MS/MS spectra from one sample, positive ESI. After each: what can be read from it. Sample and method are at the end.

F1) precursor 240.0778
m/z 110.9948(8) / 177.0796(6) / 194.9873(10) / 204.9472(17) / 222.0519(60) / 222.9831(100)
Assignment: The ion is C12H15ClNO2+. A better scan would help confirm this. Much of the strong signal is not assigned to this ion. Elutes at 275 s.

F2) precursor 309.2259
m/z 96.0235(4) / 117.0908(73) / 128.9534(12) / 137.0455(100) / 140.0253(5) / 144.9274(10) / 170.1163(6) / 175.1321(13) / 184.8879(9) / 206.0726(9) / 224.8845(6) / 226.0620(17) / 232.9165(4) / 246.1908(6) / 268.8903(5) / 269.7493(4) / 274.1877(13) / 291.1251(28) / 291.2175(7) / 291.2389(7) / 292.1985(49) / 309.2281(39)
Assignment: Fragments with one fitting formula: 117.0908 C6H13O2+. Elutes at 286 s.

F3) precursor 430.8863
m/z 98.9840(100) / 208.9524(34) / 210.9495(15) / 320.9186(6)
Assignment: Likely inorganic or metal-containing ion. Elutes at 288 s.

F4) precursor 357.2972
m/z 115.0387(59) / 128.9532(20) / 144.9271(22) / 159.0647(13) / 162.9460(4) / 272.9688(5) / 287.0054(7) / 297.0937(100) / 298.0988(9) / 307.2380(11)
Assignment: Ion formula probably C21H41O4+. A better scan would help confirm this. Elutes at 297 s.

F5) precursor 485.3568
m/z 102.0911(25) [C5H12NO+] / 123.1163(1) [C9H15+] / 128.1065(1) [C7H14NO+] / 184.1692(4) [C11H22NO+ (piece *C1CC(C)(C)N(CCO)C(C)(C)C1)] / 247.0988(2) / 302.1953(11) [C15H28NO5+ (piece *OC(=O)CCC(=O)OC1CC(C)(C)N(CCO)C(C)(C)C1)] / 402.1664(3) / 485.3568(100) [C26H49N2O6+ precursor]
Assignment: [M+H]+ of C26H48N2O6, probably CC1(C)CC(OC(=O)CCC(=O)OC2CC(C)(C)N(CCO)C(C)(C)C2)CC(C)(C)N1CCO. Elutes at 299 s.
Candidates for C26H48N2O6 [M+H]+, with the chance of each: CC1(C)CC(OC(=O)CCC(=O)OC2CC(C)(C)N(CCO)C(C)(C)C2)CC(C)(C)N1CCO (0.70) | CCON1C(C)(C)CC(OC(=O)CCC(=O)OC2CC(C)(C)N(OCC)C(C)(C)C2)CC1(C)C (0.04) | none of these (0.26)

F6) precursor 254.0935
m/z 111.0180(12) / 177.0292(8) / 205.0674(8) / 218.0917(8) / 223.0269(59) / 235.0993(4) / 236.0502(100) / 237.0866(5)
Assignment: The ion is C13H17ClNO2+. A better scan would help confirm this. Much of the strong signal is not assigned to this ion. Elutes at 309 s.

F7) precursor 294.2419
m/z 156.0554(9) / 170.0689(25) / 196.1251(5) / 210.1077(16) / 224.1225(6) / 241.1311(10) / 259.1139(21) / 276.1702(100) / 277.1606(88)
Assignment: The ion is C18H32NO2+. A better scan would help confirm this. Much of the strong signal is not assigned to this ion. Elutes at 323 s.

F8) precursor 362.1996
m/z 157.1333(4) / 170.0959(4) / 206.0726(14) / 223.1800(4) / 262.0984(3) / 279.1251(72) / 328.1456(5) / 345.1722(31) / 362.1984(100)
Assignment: Fragments with one fitting formula: 170.0959 C12H12N+, 157.1333 C8H17N2O+. Elutes at 329 s.

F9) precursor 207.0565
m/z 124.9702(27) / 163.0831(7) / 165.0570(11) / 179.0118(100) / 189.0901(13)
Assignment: The ion is C12H12ClO+. A better scan would help confirm this. Much of the strong signal is not assigned to this ion. Elutes at 337 s.

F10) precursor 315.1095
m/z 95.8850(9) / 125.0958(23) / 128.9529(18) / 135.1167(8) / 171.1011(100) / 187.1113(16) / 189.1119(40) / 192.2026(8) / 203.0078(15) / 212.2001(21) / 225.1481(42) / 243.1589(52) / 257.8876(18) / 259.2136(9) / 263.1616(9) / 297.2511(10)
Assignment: Fragments with one fitting formula: 135.1167 C10H15+, 125.0958 C8H13O+. Elutes at 338 s.

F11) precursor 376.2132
m/z 170.0961(5) [C12H12N+] / 171.1489(4) [C9H19N2O+] / 206.0728(17) [C12H13ClN+] / 237.1957(5) [C14H25N2O+] / 249.1148(10) [C14H18ClN2+] / 293.1410(73) [C16H22ClN2O+ (loss of C5H9N)] / 342.1612(6) / 359.1878(34) [C21H28ClN2O+ (loss of NH3)] / 376.2152(100) [C21H31ClN3O+ precursor]
Assignment: Likely formula C21H30ClN3O ([M+H]+, ion C21H31ClN3O+). Elutes at 351 s.

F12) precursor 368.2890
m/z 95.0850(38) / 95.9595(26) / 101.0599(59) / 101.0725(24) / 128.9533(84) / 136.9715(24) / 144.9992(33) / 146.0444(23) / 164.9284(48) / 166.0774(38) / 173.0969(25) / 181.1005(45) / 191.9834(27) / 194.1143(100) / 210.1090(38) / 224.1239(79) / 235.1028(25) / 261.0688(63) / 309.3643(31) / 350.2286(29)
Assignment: Fragments with one fitting formula: 101.0599 C5H9O2+, 95.0850 C7H11+. Elutes at 371 s.

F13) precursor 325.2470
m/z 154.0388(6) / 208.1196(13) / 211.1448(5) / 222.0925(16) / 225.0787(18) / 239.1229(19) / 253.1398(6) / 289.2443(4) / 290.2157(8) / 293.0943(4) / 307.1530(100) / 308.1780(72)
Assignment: The ion is C18H33N2O3+. A better scan would help confirm this. Much of the strong signal is not assigned to this ion. Elutes at 373 s.

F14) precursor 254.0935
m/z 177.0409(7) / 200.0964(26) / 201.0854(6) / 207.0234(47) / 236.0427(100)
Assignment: The ion is C13H17ClNO2+. A better scan would help confirm this. Much of the strong signal is not assigned to this ion. Elutes at 375 s.

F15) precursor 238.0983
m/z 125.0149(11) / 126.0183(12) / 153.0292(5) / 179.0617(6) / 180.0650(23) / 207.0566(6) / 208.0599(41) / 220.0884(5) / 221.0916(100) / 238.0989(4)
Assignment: The ion is C13H17ClNO+. Much of the strong signal is not assigned to this ion. Elutes at 381 s.

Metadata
Organism or sample type: Mus musculus
Acquired on: LTQ Orbitrap Velos
This injection: material: brain cortex; time: 2 days; treatment: wild-type West Nile virus; strain: C57BL/6J; extract: MPLEx chloroform/methanol, lipid phase; method: LC-MS/MS lipidomics, positive mode, C18 150 mm
Dataset: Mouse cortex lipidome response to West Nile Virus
